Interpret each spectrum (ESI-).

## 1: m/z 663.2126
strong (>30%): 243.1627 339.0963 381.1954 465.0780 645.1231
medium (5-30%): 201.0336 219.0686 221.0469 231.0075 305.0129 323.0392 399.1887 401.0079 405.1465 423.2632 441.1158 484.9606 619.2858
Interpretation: Ranked ion formulas (unconfirmed): C22H40N4O17P- (87% of fragment height). The first would be C22H41N4O17P as [M-H]-. If C22H40N4O17P-: peaks explained: 465.0780 C12H22N2O15P-, 441.1158 C16H26O12P-, 381.1954 C19H30N2O4P-, 339.0963 C11H20N2O8P-. RT 34.6 min. Energy setting: 35.

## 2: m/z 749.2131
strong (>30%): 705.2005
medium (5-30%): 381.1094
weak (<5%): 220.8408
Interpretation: Ranked ion formulas (unconfirmed): C44H33N2O10- (80% of fragment height). RT 37.4 min. Energy setting: 35.

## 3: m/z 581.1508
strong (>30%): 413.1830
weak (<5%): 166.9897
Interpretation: Best ion formula, uncertain: C26H29O15-. RT 39.8 min. Energy setting: 35.

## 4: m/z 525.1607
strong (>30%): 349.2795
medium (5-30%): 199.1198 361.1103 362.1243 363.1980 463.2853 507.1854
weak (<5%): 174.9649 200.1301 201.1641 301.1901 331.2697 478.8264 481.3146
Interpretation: Best ion formula, uncertain: C24H29O13-. This ion alone may not settle the call. Much of the strong signal is not assigned to this ion. RT 41.7 min. Energy setting: 35.

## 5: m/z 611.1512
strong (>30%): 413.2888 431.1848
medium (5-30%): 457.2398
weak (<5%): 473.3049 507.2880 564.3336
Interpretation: Best ion formula, uncertain: C27H29O16-. The selected precursor is its M+2 isotope peak. The spectrum may be mixed. RT 46.0 min. Energy setting: 35.

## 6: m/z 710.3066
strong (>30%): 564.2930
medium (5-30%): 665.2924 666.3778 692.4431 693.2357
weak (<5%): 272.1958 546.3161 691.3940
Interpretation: Ranked ion formulas (unconfirmed): C41H45FN3O5S- (71% of fragment height). RT 52.4 min. Energy setting: 35.

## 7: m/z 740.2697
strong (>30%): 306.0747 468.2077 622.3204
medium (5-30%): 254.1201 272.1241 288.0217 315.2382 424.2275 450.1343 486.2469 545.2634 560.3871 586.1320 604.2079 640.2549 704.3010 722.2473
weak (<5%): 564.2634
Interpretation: No confident match or formula. RT 53.3 min. Energy setting: 35.

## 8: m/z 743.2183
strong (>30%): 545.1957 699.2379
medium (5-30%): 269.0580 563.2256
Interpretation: Ranked ion formulas (unconfirmed): C29H44O20P- (96% of fragment height); C30H40N4O16P- (96% of fragment height). RT 54.1 min. Energy setting: 35.

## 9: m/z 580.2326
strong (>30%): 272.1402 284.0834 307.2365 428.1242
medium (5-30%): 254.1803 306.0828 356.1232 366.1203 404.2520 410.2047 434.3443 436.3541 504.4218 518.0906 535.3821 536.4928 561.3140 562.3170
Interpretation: Ranked ion formulas (unconfirmed): C28H39NO10P- (59% of fragment height). RT 58.1 min. Energy setting: 35.

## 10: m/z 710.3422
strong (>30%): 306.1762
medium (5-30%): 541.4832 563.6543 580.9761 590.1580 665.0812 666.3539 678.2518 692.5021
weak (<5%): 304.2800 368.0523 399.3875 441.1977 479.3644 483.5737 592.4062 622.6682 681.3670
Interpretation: Ranked ion formulas (unconfirmed): C32H58NO12P2- (48% of fragment height). RT 60.8 min. Energy setting: 35.

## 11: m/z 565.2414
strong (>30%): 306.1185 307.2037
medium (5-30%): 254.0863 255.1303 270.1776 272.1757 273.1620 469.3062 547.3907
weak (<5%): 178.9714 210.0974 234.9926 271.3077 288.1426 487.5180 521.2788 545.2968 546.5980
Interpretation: Ranked ion formulas (unconfirmed): C28H41N2O6S2- (64% of fragment height). RT 63.7 min. Energy setting: 35.

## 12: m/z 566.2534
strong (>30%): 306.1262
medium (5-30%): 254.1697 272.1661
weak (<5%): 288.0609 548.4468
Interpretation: Ranked ion formulas (unconfirmed): C27H40N3O8S- (79% of fragment height). RT 65.2 min. Energy setting: 35.

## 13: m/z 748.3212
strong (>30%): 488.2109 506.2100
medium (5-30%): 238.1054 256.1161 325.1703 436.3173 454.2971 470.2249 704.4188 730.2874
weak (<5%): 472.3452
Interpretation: Ranked ion formulas (unconfirmed): C34H54NO15S- (83% of fragment height). RT 66.2 min. Energy setting: 35.

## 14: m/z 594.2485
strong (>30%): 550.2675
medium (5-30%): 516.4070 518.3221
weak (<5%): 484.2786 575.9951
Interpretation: Ranked ion formulas (unconfirmed): C29H41NO10P- (39% of fragment height). RT 70.8 min. Energy setting: 35.

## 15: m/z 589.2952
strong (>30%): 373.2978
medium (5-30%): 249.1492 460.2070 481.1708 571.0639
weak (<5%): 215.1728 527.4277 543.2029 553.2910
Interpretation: Ranked ion formulas (unconfirmed): C31H45N2O7S- (50% of fragment height). RT 71.8 min. Energy setting: 35.

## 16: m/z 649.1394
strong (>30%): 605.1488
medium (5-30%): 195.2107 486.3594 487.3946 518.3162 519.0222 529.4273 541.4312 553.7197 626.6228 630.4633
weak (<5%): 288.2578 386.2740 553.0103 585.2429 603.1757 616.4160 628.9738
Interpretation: Ranked ion formulas (unconfirmed): C29H29O17- (17% of fragment height). Neutral losses: CO2 to 605.1488. RT 72.7 min. Energy setting: 35.

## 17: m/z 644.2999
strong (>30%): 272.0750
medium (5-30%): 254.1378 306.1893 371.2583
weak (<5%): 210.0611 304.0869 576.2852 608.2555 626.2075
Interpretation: Ranked ion formulas (unconfirmed): C33H46N3O8S- (84% of fragment height). RT 73.8 min. Energy setting: 35.

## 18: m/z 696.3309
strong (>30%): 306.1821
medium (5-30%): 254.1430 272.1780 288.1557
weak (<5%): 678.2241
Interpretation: Not annotated. RT 75.2 min. Energy setting: 35.

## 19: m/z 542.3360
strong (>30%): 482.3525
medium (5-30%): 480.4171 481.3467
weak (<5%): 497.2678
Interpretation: Ranked ion formulas (unconfirmed): C25H54NO7P2- (76% of fragment height). RT 93.8 min. Energy setting: 35.

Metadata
Listed for the study as a whole: Petroselinum crispum, blank sample
MS platform: LTQ-FT (Thermo Fisher Scientific)
Run details: organism: Petroselinum crispum; tissue: root; treatment: cultivation shelf grown
Title: LC-MS analysis of parsley
